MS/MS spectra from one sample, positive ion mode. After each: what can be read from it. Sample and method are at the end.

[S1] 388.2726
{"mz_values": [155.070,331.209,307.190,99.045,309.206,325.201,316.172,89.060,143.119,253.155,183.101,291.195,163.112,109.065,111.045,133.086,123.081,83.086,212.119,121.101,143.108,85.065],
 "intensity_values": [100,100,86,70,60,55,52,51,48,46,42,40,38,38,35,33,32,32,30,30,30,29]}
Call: By mass alone: 143.108 C8H15O2+, 123.081 C8H11O+, 121.101 C9H13+, 111.045 C6H7O2+, 109.065 C7H9O+, 99.045 C5H7O2+, 89.060 C4H9O2+, 85.065 C5H9O+, 83.086 C6H11+. No confident formula. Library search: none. Eluted at 186 s.

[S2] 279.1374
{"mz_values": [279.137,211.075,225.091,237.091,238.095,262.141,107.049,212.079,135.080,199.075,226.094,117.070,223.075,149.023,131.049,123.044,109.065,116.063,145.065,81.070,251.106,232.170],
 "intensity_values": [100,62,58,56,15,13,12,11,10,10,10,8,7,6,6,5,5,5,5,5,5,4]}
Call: Tentatively Oc1ccc2cc1Oc1ccc(cc1)CCC=CC=CC2 or a related isomer (C19H18O2, [M+H]+). Eluted at 187 s.
Fragment ions: 279.137 = C19H19O2+ precursor | 251.106 = C17H15O2+ (C2H4 lost) | 237.091 = C16H13O2+ (C3H6 lost) | 225.091 = C15H13O2+ (C4H6 lost) | 223.075 = C15H11O2+ (C4H8 lost) | 211.075 = C14H11O2+ (C5H8 lost) | 199.075 = C13H11O2+ (C6H8 lost) | 145.065 = C10H9O+ | 135.080 = C9H11O+ | 131.049 = C9H7O+ | 123.044 = C7H7O2+ | 117.070 = C9H9+ | 109.065 = C7H9O+ | 107.049 = C7H7O+ | 81.070 = C6H9+
Possible structures for C19H18O2 [M+H]+ (probability): Oc1ccc2cc1Oc1ccc(cc1)CCC=CC=CC2: 41% | Oc1ccc2cc1-c1cc(ccc1O)CCC=CC=CC2: 3% | something else: 56%

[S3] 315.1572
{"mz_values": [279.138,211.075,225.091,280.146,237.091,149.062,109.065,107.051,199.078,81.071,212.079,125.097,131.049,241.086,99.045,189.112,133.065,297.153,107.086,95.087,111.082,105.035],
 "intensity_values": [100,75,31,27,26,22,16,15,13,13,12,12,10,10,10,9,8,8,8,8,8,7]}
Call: Losses from the precursor: 2 H2O to 279.138. By mass alone: 125.097 C8H13O+, 109.065 C7H9O+, 107.086 C8H11+, 81.071 C6H9+. No confident formula. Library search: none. Eluted at 187 s.

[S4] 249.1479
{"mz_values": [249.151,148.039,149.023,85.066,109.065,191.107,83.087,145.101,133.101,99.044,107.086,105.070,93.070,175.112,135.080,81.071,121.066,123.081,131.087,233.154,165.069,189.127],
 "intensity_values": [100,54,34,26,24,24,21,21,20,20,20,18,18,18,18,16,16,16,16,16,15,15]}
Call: Losses from the precursor: C2H4O2 to 189.127. By mass alone: 145.101 C11H13+, 123.081 C8H11O+, 109.065 C7H9O+, 107.086 C8H11+, 105.070 C8H9+, 99.044 C5H7O2+, 93.070 C7H9+. No confident formula. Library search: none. Eluted at 188 s.

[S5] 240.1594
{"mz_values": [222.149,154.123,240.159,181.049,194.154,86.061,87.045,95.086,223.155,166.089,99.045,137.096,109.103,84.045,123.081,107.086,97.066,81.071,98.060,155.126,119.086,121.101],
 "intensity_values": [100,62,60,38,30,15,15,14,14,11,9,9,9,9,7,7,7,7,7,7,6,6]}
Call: Likely formula C13H21NO3 ([M+H]+, ion C13H22NO3+). Eluted at 189 s.
Fragment ions: 240.159 = C13H22NO3+ precursor | 222.149 = C13H20NO2+ (H2O lost) | 194.154 = C12H20NO+ (CH2O2 lost) | 154.123 = C9H16NO+ (C4H6O2 lost) | 137.096 = C9H13O+ | 123.081 = C8H11O+ | 121.101 = C9H13+ | 119.086 = C9H11+ | 107.086 = C8H11+ | 99.045 = C5H7O2+ | 98.060 = C5H8NO+ | 95.086 = C7H11+ | 87.045 = C4H7O2+ | 86.061 = C4H8NO+ | 84.045 = C4H6NO+ | 81.071 = C6H9+

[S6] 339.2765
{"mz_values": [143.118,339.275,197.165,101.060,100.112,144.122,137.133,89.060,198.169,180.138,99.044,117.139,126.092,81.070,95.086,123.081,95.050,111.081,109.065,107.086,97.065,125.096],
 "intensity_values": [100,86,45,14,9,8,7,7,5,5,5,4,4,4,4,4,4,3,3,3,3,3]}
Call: Likely formula C18H34N4O2 ([M+H]+, ion C18H35N4O2+). Eluted at 191 s.
Fragment ions: 339.275 = C18H35N4O2+ precursor | 197.165 = C11H21N2O+ | 180.138 = C11H18NO+ | 143.118 = C7H15N2O+ | 137.133 = C10H17+ | 126.092 = C7H12NO+ | 117.139 = C6H17N2+ | 101.060 = C5H9O2+ | 100.112 = C6H14N+ | 99.044 = C5H7O2+
Possible structures for C18H34N4O2 [M+H]+ (probability): CC1(C)CC(N=C=O)CC(C)(CNC(=O)NCCCCCCN)C1 (in silico): 20% | something else: 80%

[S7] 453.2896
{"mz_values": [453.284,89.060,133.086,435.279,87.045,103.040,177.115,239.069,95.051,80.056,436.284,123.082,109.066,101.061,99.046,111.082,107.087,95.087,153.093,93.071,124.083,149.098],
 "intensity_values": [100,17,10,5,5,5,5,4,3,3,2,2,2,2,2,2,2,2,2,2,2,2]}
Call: Losses from the precursor: H2O to 435.279. By mass alone: 103.040 C4H7O3+, 89.060 C4H9O2+, 87.045 C4H7O2+. No confident formula. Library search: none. Eluted at 192 s.

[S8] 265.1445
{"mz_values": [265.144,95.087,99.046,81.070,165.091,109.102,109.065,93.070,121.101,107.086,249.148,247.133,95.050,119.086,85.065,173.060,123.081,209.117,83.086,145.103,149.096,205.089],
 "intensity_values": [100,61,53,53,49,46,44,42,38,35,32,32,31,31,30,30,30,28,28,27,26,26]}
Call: Tentative composition C15H21O4+. Eluted at 192 s.
Fragment ions: 265.144 = C15H21O4+ precursor | 247.133 = C15H19O3+ (H2O lost) | 209.117 = C12H17O3+ (C3H4O lost) | 165.091 = C10H13O2+ | 149.096 = C10H13O+ | 123.081 = C8H11O+ | 121.101 = C9H13+ | 119.086 = C9H11+ | 109.102 = C8H13+ | 109.065 = C7H9O+ | 107.086 = C8H11+ | 95.050 = C6H7O+ | 93.070 = C7H9+ | 85.065 = C5H9O+ | 83.086 = C6H11+ | 81.070 = C6H9+

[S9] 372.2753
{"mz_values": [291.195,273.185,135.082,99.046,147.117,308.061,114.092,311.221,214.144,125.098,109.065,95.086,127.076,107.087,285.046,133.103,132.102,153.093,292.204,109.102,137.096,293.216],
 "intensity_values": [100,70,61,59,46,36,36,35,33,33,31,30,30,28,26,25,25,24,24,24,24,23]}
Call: Tentative composition C20H38NO5+. A better scan would help confirm this. Eluted at 193 s.

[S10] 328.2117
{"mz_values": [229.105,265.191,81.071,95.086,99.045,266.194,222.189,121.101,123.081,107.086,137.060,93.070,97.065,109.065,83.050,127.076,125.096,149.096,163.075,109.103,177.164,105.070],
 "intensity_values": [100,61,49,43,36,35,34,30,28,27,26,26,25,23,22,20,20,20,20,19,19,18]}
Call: The ion is C17H30NO5+. Another ion of the same compound would help confirm this. Eluted at 193 s.

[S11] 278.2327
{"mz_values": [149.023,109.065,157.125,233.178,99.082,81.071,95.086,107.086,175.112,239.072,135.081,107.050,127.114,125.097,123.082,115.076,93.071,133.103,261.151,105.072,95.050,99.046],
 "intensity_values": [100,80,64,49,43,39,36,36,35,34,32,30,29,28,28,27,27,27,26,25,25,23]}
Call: The ion is C14H32NO4+. Another ion of the same compound would help confirm this. Some main peaks are unassigned, so the spectrum may be mixed. Eluted at 193 s.

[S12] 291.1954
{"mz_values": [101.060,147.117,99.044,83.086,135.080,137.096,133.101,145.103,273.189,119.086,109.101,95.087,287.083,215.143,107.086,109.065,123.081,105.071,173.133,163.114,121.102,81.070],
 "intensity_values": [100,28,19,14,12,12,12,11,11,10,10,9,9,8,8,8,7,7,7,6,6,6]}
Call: Likely formula C18H26O3 ([M+H]+, ion C18H27O3+). Eluted at 194 s.
Fragment ions: 215.143 = C15H19O+ (C3H8O2 lost) | 173.133 = C13H17+ | 147.117 = C11H15+ | 137.096 = C9H13O+ | 135.080 = C9H11O+ | 123.081 = C8H11O+ | 121.102 = C9H13+ | 119.086 = C9H11+ | 109.101 = C8H13+ | 109.065 = C7H9O+ | 107.086 = C8H11+ | 101.060 = C5H9O2+ | 99.044 = C5H7O2+ | 83.086 = C6H11+ | 81.070 = C6H9+

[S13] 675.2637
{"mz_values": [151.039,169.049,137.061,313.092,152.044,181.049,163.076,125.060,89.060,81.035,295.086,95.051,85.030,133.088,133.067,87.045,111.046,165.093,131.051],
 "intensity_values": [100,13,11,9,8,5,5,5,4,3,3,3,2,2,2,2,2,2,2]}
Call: Tentatively COc1cc(CC(CO)C(CO)Cc2ccc(OC3OC(COC(=O)c4ccc(O)c(OC)c4)C(O)C(O)C3O)c(OC)c2)ccc1O or a related isomer (C34H42O14, [M+H]+). Eluted at 194 s.
Fragment ions: 313.092 = C14H17O8+ | 181.049 = C9H9O4+ | 169.049 = C8H9O4+ | 163.076 = C10H11O2+ | 151.039 = C8H7O3+ | 125.060 = C7H9O2+ | 89.060 = C4H9O2+
Possible structures for C34H42O14 [M+H]+ (probability): COc1cc(CC(CO)C(CO)Cc2ccc(OC3OC(COC(=O)c4ccc(O)c(OC)c4)C(O)C(O)C3O)c(OC)c2)ccc1O: 41% | something else: 59%

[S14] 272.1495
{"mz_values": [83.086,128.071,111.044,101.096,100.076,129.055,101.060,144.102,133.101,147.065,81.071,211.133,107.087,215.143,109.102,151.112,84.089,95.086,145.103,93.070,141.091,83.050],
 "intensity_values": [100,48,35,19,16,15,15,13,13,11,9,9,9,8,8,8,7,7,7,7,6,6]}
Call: Tentative composition C13H22NO5+. Eluted at 195 s.
Fragment ions: 211.133 = C12H19O3+ (CH3NO2 lost) | 151.112 = C10H15O+ | 147.065 = C6H11O4+ | 144.102 = C7H14NO2+ | 141.091 = C8H13O2+ | 129.055 = C6H9O3+ | 128.071 = C6H10NO2+ | 111.044 = C6H7O2+ | 109.102 = C8H13+ | 101.096 = C6H13O+ | 101.060 = C5H9O2+ | 100.076 = C5H10NO+ | 95.086 = C7H11+ | 93.070 = C7H9+ | 83.086 = C6H11+ | 83.050 = C5H7O+

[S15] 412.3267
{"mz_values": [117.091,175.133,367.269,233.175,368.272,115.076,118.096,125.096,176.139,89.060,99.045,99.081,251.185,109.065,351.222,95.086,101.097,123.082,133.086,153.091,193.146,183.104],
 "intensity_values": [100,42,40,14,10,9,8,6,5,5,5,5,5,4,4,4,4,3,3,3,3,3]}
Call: Tentative composition C20H46NO7+. Eluted at 196 s.
Fragment ions: 367.269 = C18H39O7+ (C2H7N lost) | 251.185 = C12H27O5+ | 175.133 = C9H19O3+ | 125.096 = C8H13O+ | 117.091 = C6H13O2+ | 115.076 = C6H11O2+ | 109.065 = C7H9O+ | 99.081 = C6H11O+ | 99.045 = C5H7O2+ | 89.060 = C4H9O2+
Possible structures for C20H42O7 [M+NH4]+ (probability): CCOCC(C)OCC(C)OCC(C)OCC(C)OCC(C)OCC(C)O: 21% | CCOC(C)COC(C)COC(C)COC(C)COC(C)COC(C)CO: 9% | something else: 70%

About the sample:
Listed for the study as a whole: Homo sapiens, environmental samples
Acquired on: Orbitrap (Q-Exactive)
Preparation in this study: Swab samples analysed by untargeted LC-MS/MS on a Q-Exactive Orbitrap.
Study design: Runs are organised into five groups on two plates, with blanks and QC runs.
This injection: material: swab
